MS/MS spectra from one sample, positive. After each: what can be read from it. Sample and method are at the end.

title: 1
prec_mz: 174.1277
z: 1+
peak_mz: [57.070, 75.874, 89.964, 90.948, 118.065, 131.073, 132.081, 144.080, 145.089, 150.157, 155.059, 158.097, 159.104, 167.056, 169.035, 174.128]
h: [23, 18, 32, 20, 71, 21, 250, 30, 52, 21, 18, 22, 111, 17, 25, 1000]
label: ["C4H9+", null, null, null, "C8H8N+ loss of C4H8", null, "C9H10N+ loss of C3H6", null, "C10H11N+•", null, null, "C11H12N+ loss of CH4", "C11H13N+•", null, null, "C12H16N+ precursor"]
Annotation: [M+H]+ of C12H15N; best candidate, uncertain: 2,2,4-Trimethyl-1,2-dihydroquinoline, CC1=CC(C)(C)Nc2ccccc21. Estimated probability 0.60. RT = 10.2 min.
Candidates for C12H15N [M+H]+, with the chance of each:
  2,2,4-Trimethyl-1,2-dihydroquinoline, CC1=CC(C)(C)Nc2ccccc21, p=0.60
  3-tert-butyl-1H-indole, CC(C)(C)c1c[nH]c2ccccc12, p=0.06
  2-tert-butyl-3H-indole, CC(C)(C)C1=Nc2ccccc2C1, p=0.04
  something else, p=0.30

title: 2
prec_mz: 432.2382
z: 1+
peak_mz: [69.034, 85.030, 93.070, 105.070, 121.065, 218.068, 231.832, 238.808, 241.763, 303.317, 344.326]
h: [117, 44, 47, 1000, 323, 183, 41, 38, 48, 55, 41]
label: ["C4H5O+", "C4H5O2+", "C7H9+", "C8H9+", "C8H9O+", null, null, null, null, null, null]
Annotation: Best ion formula, uncertain: C24H34NO6+. Estimated probability 0.85. RT = 10.2 min

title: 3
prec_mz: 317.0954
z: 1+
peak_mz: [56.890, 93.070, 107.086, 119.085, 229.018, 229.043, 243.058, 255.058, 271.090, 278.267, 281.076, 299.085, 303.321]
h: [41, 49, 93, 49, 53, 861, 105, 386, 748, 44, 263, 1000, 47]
label: [null, "C7H9+", "C8H11+", "C9H11+", null, "C12H9N2OS+ loss of C4H8O2", null, null, "C15H15N2OS+ loss of CH2O2", null, "C16H13N2OS+ loss of 2 H2O", "C16H15N2O2S+ loss of H2O", null]
Annotation: Ion C16H17N2O3S+, likely [M+H]+ of C16H16N2O3S; structure open. Estimated probability 0.79. RT = 10.3 min

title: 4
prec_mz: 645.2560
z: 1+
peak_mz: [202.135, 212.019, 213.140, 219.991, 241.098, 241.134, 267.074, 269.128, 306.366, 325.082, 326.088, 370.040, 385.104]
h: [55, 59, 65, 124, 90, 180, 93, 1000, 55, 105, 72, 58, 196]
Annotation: Ion C34H37N4O9+, likely [M+H]+ of C34H36N4O9; structure open. RT = 10.3 min

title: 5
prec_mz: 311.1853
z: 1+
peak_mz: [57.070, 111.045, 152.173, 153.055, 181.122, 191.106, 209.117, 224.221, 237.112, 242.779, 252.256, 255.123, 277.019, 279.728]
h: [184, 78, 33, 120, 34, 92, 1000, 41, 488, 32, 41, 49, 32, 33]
label: ["C4H9+", "C6H7O2+", null, "C8H9O3+", null, "C12H15O2+", "C12H17O3+", null, "C13H17O4+ loss of C4H10O", null, null, "C13H19O5+ loss of C4H8", null, null]
Annotation: Ion C17H27O5+, likely [M+H]+ of C17H26O5; structure open. Estimated probability 0.81. RT = 10.5 min

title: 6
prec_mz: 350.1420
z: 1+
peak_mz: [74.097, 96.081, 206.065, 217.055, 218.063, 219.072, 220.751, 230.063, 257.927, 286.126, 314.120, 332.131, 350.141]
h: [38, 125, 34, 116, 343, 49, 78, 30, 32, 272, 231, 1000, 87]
label: [null, "C6H10N+", null, "C12H11NOS+•", "C12H12NOS+", null, null, null, null, null, null, "C18H22NO3S+ loss of H2O", "C18H24NO4S+ precursor"]
Annotation: Best ion formula, uncertain: C18H24NO4S+. Estimated probability 0.58. RT = 10.6 min

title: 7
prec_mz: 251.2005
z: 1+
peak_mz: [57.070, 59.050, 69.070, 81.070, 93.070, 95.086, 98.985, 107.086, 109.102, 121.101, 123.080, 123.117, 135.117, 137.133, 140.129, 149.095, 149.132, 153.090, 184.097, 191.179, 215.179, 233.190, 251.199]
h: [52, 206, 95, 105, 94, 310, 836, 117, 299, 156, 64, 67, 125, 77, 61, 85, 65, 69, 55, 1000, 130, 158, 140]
label: ["C4H9+", "C3H7O+", "C5H9+", "C6H9+", "C7H9+", "C7H11+", null, "C8H11+", "C8H13+", "C9H13+", "C8H11O+", "C9H15+", "C10H15+", "C10H17+", null, null, null, null, null, "C14H23+ loss of C2H4O2", null, null, "C16H27O2+ precursor"]
Annotation: [M+H]+ of C16H26O2; best candidate, uncertain: Sclareolide, CC1(C)CCCC2(C)C1CCC1(C)OC(=O)CC12. Likely class: Naphthofurans. Estimated probability 0.64. RT = 10.7 min.
Candidates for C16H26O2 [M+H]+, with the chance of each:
  Sclareolide, CC1(C)CCCC2(C)C1CCC1(C)OC(=O)CC12, p=0.64
  CC1CCC2C(C)(C)CCCC23OC(=O)CC13C, p=0.07
  CC1CC2C(C)(C)CCCC2(C)C2CC(=O)OC12, p=0.06
  CC1CCC2C(C)(C)CCCC23CC(=O)OC13C, p=0.05
  CC1CCCC2(C)C1CCC(C)C21CCC(=O)O1, p=0.03
  something else, p=0.15

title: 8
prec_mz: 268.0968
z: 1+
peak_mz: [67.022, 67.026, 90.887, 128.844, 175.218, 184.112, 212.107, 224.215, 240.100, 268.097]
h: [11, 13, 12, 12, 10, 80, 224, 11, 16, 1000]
label: [null, null, null, null, null, "C13H14N+ loss of C3O3", "C14H14NO+ loss of C2O2", null, null, "C16H14NO3+ precursor"]
Annotation: The ion is C16H14NO3+. Likely class: Coumarins and derivatives. This scan alone may not settle the call. Estimated probability 0.95. RT = 10.8 min.
Candidates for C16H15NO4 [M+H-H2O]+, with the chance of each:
  Coumarin 343, O=C(O)c1cc2cc3c4c(c2oc1=O)CCCN4CCC3, p=0.30
  something else, p=0.70

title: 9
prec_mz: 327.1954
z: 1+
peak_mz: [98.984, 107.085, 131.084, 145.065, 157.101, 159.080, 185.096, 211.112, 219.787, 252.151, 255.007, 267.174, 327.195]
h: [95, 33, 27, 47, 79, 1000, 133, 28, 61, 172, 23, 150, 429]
label: [null, null, null, "C10H9O+", "C12H13+", "C11H11O+", "C13H13O+", null, null, "C18H20O+•", null, "C19H23O+ loss of C2H4O2", "C21H27O3+ precursor"]
Annotation: Best ion formula, uncertain: C21H27O3+. Estimated probability 0.89. RT = 10.8 min.
Candidates, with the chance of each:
  C#CCOc1ccc2c(c1)C1(C)CCCC(C)(C(=O)OC)C1CC2 as [M+H]+, p=0.07
  Benthaminin 1, COC(=O)C1(C)CCCC2(C)c3cc4occc4c(C)c3CCC12 as [M+H]+, p=0.06
  C=C(C)c1ccc2c(c1)C(=O)CC1C(C)(C(=O)OC)CCCC21C as [M+H]+ (in silico), p=0.06
  Methyl 15-hydroxy-7-oxodehydroabietate, COC(=O)C1(C)CCCC2(C)c3ccc(C(C)(C)O)cc3C(=O)CC12 as [M+H-H2O]+, p=0.06
  COC(=O)C1(C)CCCC2(C)c3ccc(C=CC=O)cc3CCC12 as [M+H]+, p=0.04
  something else, p=0.71

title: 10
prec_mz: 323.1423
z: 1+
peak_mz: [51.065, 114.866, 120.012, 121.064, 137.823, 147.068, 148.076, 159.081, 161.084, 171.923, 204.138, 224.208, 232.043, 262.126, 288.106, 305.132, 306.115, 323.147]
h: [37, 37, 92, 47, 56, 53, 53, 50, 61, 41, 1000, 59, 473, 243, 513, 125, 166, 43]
label: [null, null, "C3H6NO2S+", "C8H9O+", null, null, "C9H10NO+", "C11H11O+", null, null, "C13H18NO+", null, null, "C15H20NOS+ loss of CH3NO2", "C16H18NO2S+ loss of H2O + NH3", "C16H21N2O2S+ loss of H2O", null, "C16H23N2O3S+ precursor"]
Annotation: Best ion formula, uncertain: C16H23N2O3S+. Estimated probability 0.79. RT = 10.8 min

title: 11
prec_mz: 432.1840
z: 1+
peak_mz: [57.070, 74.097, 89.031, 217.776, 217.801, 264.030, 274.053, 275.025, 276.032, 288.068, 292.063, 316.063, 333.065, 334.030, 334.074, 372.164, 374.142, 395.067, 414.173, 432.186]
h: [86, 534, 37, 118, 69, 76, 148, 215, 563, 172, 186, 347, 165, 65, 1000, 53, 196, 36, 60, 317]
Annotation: Low-mass fragments fit 74.097 C4H12N+, 57.070 C4H9+. RT = 10.9 min

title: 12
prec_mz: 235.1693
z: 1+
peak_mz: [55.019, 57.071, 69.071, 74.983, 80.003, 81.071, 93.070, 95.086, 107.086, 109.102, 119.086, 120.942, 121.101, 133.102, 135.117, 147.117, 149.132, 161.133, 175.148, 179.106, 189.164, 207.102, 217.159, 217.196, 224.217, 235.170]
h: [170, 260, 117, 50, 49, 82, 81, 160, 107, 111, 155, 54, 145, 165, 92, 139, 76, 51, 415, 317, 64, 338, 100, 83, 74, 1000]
label: ["C3H3O+", "C4H9+", "C5H9+", null, null, "C6H9+", "C7H9+", "C7H11+", "C8H11+", "C8H13+", "C9H11+", null, "C9H13+", "C10H13+", "C10H15+", "C11H15+ loss of C4H8O2", null, "C12H17+ loss of C3H6O2", "C13H19+ loss of C2H4O2", "C11H15O2+ loss of C4H8", "C14H21+ loss of CH2O2", null, "C15H21O+ loss of H2O", null, null, "C15H23O2+ precursor"]
Annotation: Ion C15H23O2+, likely [M+H]+ of C15H22O2; structure open. Estimated probability 0.72. RT = 10.9 min

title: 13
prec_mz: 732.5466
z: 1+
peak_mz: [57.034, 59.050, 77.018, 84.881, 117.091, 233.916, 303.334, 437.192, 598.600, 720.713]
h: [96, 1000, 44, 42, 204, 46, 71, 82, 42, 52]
label: ["C3H5O+", "C3H7O+", null, null, "C6H13O2+", null, null, null, null, null]
Annotation: [M+NH4]+ of C36H74O13; best candidate, uncertain: PPG (12), CC(O)COC(C)COC(C)COC(C)COC(C)COC(C)COC(C)COC(C)COC(C)COC(C)COC(C)COC(C)CO. Estimated probability 0.58. RT = 10.9 min.
Candidates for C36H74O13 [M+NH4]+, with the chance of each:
  PPG (12), CC(O)COC(C)COC(C)COC(C)COC(C)COC(C)COC(C)COC(C)COC(C)COC(C)COC(C)COC(C)CO, p=0.58
  something else, p=0.42

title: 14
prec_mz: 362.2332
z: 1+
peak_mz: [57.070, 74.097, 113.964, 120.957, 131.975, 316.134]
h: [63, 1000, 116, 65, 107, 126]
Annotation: Candidate ion formulas, none certain: C21H32NO4+ 0.48. Low-mass fragments fit 74.097 C4H12N+, 57.070 C4H9+. RT = 11.0 min

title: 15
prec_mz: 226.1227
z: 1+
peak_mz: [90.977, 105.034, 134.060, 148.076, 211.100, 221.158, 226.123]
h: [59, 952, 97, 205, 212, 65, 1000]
label: [null, "C7H5O+ benzoyl", "C8H8NO+ loss of C7H8", "C9H10NO+ (piece *C(=O)c1ccc(N(C)C)cc1)", "C14H13NO+•", null, "C15H16NO+ precursor"]
Annotation: Likely [4-(dimethylamino)phenyl]-phenylmethanone, CN(C)c1ccc(C(=O)c2ccccc2)cc1 (C15H15NO, [M+H]+). Likely class: Benzene and substituted derivatives. Estimated probability 0.71. RT = 11.0 min.
Candidates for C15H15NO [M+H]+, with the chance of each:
  [4-(dimethylamino)phenyl]-phenylmethanone, CN(C)c1ccc(C(=O)c2ccccc2)cc1, p=0.71
  something else, p=0.29

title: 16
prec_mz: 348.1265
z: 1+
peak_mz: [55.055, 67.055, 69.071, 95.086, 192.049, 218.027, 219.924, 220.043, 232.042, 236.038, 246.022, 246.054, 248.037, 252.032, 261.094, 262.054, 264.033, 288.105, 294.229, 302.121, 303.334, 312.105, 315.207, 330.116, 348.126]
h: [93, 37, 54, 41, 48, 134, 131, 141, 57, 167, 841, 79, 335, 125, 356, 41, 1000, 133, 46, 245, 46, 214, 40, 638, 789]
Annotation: Precursor loses C2H4O2 to 288.105. Low-mass fragments fit 55.055 C4H7+. RT = 11.1 min

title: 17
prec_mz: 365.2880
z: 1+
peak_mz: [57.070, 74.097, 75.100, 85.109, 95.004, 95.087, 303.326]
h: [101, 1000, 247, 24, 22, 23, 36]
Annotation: Low-mass fragments fit 74.097 C4H12N+, 57.070 C4H9+. RT = 11.1 min

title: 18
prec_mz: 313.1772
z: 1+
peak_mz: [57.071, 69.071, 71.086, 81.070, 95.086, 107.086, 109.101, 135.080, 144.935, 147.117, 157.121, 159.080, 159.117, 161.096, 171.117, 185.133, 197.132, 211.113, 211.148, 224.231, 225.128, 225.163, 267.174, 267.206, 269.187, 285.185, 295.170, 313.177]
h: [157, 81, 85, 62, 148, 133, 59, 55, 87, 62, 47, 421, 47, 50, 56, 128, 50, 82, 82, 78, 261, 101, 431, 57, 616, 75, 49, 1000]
label: ["C4H9+", "C5H9+", "C5H11+", "C6H9+", "C7H11+", "C8H11+", "C8H13+", "C9H11O+", null, "C11H15+", null, "C11H11O+", "C12H15+", "C11H13O+", "C13H15+", "C14H17+", "C15H17+", "C15H15O+", "C16H19+", null, "C16H17O+ loss of C2H9NaO2", null, null, null, "C17H26NaO+ loss of CO2", null, null, "C18H26NaO3+ precursor"]
Annotation: Best ion formula, uncertain: C18H26NaO3+. Estimated probability 0.86. RT = 11.2 min

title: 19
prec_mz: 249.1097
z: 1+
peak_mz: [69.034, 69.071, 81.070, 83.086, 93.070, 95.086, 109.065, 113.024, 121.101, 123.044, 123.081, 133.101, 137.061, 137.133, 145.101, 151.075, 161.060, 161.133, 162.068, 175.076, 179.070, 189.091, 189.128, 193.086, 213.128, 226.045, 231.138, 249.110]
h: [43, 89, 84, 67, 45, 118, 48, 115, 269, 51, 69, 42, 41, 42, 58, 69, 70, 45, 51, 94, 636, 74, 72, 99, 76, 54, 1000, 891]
label: ["C4H5O+", "C5H9+", "C6H9+", "C6H11+", "C7H9+", "C7H11+", "C7H9O+", "C5H5O3+", "C9H13+", "C7H7O2+", "C8H11O+", "C10H13+", null, "C10H17+", "C11H13+", "C9H11O2+ loss of C3H7NaO2", "C10H9O2+ loss of C2H9NaO2", null, null, "C11H11O2+ loss of CH7NaO2", "C10H11O3+ loss of C2H7NaO", "C12H13O2+ loss of H5NaO2", null, "C11H13O3+ loss of CH5NaO", null, null, null, "C12H18NaO4+ precursor"]
Annotation: Ion C12H18NaO4+, likely [M+Na]+ of C12H18O4; structure open. This scan alone may not settle the call. Estimated probability 0.84. RT = 11.2 min

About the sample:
Organism: Stanieria cyanosphaera SAG 33.87
MS platform: Q Exactive HF
Preparation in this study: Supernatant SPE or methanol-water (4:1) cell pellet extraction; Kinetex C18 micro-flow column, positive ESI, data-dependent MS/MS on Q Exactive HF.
Sample: material: culture supernatant (SPE); extract: solid-phase extraction of supernatant; method: C18 reverse phase, positive ESI, Q Exactive HF
Data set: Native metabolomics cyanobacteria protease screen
